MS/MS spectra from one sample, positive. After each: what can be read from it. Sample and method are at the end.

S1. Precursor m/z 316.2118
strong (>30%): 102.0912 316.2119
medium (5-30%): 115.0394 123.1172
Ion C16H30NO5+, likely [M+H]+ of C16H29NO5; structure open. Eluted at 2.1 min.
Candidates for C16H29NO5 [M+H]+, with the chance of each: 0.11 COC(=O)CCC(=O)OCCN1C(C)(C)CC(O)CC1(C)C; 0.03 CC1(C)CC(OC(=O)CCCC(=O)O)CC(C)(C)N1CCO (in silico); 0.03 COC(=O)CCC(=O)OC1CC(C)(C)N(CCO)C(C)(C)C1 (in silico); 0.83 none of these
Assigned peaks: 102.0912 C5H12NO+; 115.0394 C5H7O3+; 123.1172 C9H15+ (C7H15NO5 lost); 316.2119 precursor

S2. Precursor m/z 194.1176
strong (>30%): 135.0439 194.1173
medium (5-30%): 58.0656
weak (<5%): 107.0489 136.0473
Tentatively (4-carboxyphenyl)methyl-trimethylazanium, C[N+](C)(C)Cc1ccc(C(=O)O)cc1 (C11H16NO2, [M]+). Eluted at 1.9 min.
Candidates for C11H16NO2 [M]+, with the chance of each: 0.58 (4-carboxyphenyl)methyl-trimethylazanium, C[N+](C)(C)Cc1ccc(C(=O)O)cc1; 0.06 (3-carboxyphenyl)methyl-trimethylazanium, C[N+](C)(C)Cc1cccc(C(=O)O)c1; 0.36 none of these
Assigned peaks: 58.0656 C3H8N+ (C8H8O2 lost); 135.0439 C8H7O2+ (C3H9N lost); 194.1173 precursor

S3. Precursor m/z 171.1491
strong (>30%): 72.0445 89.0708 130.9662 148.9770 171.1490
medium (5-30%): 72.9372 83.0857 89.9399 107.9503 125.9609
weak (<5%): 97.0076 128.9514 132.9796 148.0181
Ion formula probably C9H19N2O+. Some main peaks are unassigned, so the spectrum may be mixed. Eluted at 1.8 min.

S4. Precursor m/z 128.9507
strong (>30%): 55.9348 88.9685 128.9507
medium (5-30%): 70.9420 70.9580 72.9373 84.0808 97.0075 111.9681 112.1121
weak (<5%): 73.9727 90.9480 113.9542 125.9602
Likely inorganic or metal-containing ion. Eluted at 1.2 min.

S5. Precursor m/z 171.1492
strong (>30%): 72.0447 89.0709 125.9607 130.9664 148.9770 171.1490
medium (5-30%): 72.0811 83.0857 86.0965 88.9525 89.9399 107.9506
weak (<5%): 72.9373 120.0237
Ion formula probably C9H19N2O+. Eluted at 2.1 min.

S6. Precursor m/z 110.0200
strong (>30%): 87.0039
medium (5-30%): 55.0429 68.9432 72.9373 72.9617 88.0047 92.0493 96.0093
Likely magnesium adduct ion: MgC2H4N3O+. This scan alone may not settle the call. Eluted at 1.4 min.

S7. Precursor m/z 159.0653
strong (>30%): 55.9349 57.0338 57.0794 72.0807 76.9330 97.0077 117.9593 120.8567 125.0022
Ion formula probably C7H11O4+. This scan alone may not settle the call. Eluted at 2.2 min.

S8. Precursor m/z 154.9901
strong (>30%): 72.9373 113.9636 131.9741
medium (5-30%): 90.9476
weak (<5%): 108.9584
Likely inorganic or metal-containing ion. Eluted at 1.3 min.

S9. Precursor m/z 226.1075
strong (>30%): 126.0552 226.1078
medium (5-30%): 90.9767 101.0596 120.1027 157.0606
Ion C11H16NO4+, likely [M+H]+ of C11H15NO4; structure open. Eluted at 1.5 min.
Candidates for C11H15NO4 [M+H]+, with the chance of each: 0.22 Cc1c(O)c(=O)ccn1C1CCC(CO)O1; 0.78 none of these
Assigned peaks: 101.0596 C5H9O2+ (C6H7NO2 lost); 126.0552 C6H8NO2+ (C5H8O2 lost); 226.1078 precursor

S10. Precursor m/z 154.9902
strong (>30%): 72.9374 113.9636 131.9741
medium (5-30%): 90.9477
Likely inorganic or metal-containing ion. Eluted at 1.7 min.

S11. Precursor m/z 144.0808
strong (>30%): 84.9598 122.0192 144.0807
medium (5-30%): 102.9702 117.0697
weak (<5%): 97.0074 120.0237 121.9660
Likely inorganic or metal-containing ion. This scan alone may not settle the call. Eluted at 1.5 min.

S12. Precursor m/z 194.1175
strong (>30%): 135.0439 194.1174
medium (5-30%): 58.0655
Tentatively (4-carboxyphenyl)methyl-trimethylazanium, C[N+](C)(C)Cc1ccc(C(=O)O)cc1 (C11H16NO2, [M]+). Eluted at 1.2 min.
Candidates for C11H16NO2 [M]+, with the chance of each: 0.58 (4-carboxyphenyl)methyl-trimethylazanium, C[N+](C)(C)Cc1ccc(C(=O)O)cc1; 0.06 (3-carboxyphenyl)methyl-trimethylazanium, C[N+](C)(C)Cc1cccc(C(=O)O)c1; 0.36 none of these
Assigned peaks: 58.0655 C3H8N+ (C8H8O2 lost); 135.0439 C8H7O2+ (C3H9N lost); 194.1174 precursor

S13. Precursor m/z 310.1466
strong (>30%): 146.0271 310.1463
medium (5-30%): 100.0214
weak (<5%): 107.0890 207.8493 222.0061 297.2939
Ion formula probably C16H24NO3S+. Eluted at 1.9 min.
Candidates for C16H23NO3S [M+H]+, with the chance of each: 0.16 CCC(C)(C)c1ccc(OCC2NC(C(=O)O)CS2)cc1; 0.84 none of these
Assigned peaks: 100.0214 C4H6NS+; 146.0271 C5H8NO2S+ (C11H16O lost); 310.1463 precursor

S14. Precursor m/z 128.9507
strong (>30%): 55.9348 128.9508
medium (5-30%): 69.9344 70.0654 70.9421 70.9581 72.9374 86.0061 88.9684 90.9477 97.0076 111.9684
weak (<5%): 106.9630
Likely inorganic or metal-containing ion. Eluted at 1.8 min.

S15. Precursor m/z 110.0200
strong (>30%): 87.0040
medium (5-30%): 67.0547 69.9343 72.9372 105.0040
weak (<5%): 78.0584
Likely magnesium adduct ion: MgC2H4N3O+. This scan alone may not settle the call. Eluted at 1.9 min.

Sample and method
Sample origin: Rattus
MS platform: Q Exactive
Preparation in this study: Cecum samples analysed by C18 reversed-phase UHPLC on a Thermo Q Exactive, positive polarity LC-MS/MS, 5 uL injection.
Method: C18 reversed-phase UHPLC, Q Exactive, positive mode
Material: cecum
Dataset: SEED - Rat Cecum
